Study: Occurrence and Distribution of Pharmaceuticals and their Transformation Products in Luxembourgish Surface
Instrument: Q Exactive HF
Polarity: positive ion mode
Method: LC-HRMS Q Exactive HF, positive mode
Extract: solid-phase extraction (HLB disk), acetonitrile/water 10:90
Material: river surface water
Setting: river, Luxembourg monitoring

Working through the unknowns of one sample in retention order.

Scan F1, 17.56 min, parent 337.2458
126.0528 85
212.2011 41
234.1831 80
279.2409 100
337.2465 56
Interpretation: [M+Na]+ of C17H34N2O3, probably 2-[3-(decanoylamino)propyl-dimethylazaniumyl]acetate, CCCCCCCCCC(=O)NCCC[N+](C)(C)CC(=O)[O-]. (p = 0.72).
Ranked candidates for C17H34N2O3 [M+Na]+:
- 2-[3-(decanoylamino)propyl-dimethylazaniumyl]acetate, CCCCCCCCCC(=O)NCCC[N+](C)(C)CC(=O)[O-], p=72%
- not listed, p=28%
Assigned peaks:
- 126.0528: C4H9NNaO2+
- 212.2011: C13H26NO+ (loss of C4H8NNaO2)
- 234.1831: C13H25NNaO+ (loss of C4H9NO2)
- 279.2409: C15H32N2NaO+ (loss of C2H2O2)
- 337.2465: C17H34N2NaO3+ (precursor)

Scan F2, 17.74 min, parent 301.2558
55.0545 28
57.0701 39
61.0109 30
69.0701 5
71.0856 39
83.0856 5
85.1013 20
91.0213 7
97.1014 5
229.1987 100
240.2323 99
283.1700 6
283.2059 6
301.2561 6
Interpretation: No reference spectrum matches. No confident formula. Small ions: 97.1014 C7H13+, 85.1013 C6H13+, 83.0856 C6H11+, 71.0856 C5H11+, 69.0701 C5H9+, 57.0701 C4H9+, 55.0545 C4H7+.

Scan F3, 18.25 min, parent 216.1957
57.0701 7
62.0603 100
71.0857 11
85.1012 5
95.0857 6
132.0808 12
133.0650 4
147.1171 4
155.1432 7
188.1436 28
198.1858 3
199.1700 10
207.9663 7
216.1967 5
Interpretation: [M+H]+ of C12H25NO2; best candidate, uncertain: NAE 10:0, CCCCCCCCCC(=O)NCCO. Class: Organonitrogen compounds. (p = 0.63).
Ranked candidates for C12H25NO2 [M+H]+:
- NAE 10:0, CCCCCCCCCC(=O)NCCO, p=63%
- 1-(2-hydroxyethylamino)dec-1-en-2-ol, CCCCCCCCC(O)=CNCCO, p=3%
- not listed, p=34%
Assigned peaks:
- 57.0701: C4H9+ (loss of C8H17NO2)
- 62.0603: C2H8NO+ (loss of C10H18O)
- 71.0857: C5H11+ (loss of C7H15NO2)
- 85.1012: C6H13+ (loss of C6H13NO2)
- 95.0857: C7H11+ (loss of C5H15NO2)
- 155.1432: C10H19O+ (loss of C2H7NO)
- 199.1700: C12H23O2+ (loss of NH3)
- 216.1967: C12H26NO2+ (precursor)

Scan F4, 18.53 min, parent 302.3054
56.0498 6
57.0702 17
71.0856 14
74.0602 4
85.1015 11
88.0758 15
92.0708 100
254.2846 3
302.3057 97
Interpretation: Likely formula C18H39NO2 ([M+H]+, ion C18H40NO2+). (p = 0.71).
Assigned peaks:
- 56.0498: C3H6N+
- 57.0702: C4H9+
- 71.0856: C5H11+
- 74.0602: C3H8NO+
- 85.1015: C6H13+
- 88.0758: C4H10NO+
- 92.0708: C3H10NO2+
- 302.3057: C18H40NO2+ (precursor)

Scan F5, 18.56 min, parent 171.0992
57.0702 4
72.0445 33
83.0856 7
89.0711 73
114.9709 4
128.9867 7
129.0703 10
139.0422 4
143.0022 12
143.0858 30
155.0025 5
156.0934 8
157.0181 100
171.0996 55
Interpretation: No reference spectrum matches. No confident formula.

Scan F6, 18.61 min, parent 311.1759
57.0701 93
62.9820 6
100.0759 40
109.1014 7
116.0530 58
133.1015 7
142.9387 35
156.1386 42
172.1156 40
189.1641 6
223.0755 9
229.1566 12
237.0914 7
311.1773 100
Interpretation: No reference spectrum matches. No confident formula. Small ions: 133.1015 C10H13+, 109.1014 C8H13+, 57.0701 C4H9+.

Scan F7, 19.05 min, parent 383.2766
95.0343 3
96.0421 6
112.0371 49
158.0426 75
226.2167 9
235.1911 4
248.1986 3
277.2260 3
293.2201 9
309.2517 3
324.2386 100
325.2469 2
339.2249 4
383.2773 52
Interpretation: Tentative composition C20H40NaO5+. This ion alone may not settle the call. Much of the strong signal is not assigned to this ion.

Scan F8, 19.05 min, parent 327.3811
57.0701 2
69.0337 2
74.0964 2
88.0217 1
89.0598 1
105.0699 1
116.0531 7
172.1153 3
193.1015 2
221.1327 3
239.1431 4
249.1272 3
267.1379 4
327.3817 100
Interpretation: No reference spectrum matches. No confident formula. Small ions: 105.0699 C8H9+, 89.0598 C4H9O2+, 74.0964 C4H12N+, 57.0701 C4H9+. Possible markers: 89.0598 (polyethylene glycol unit).
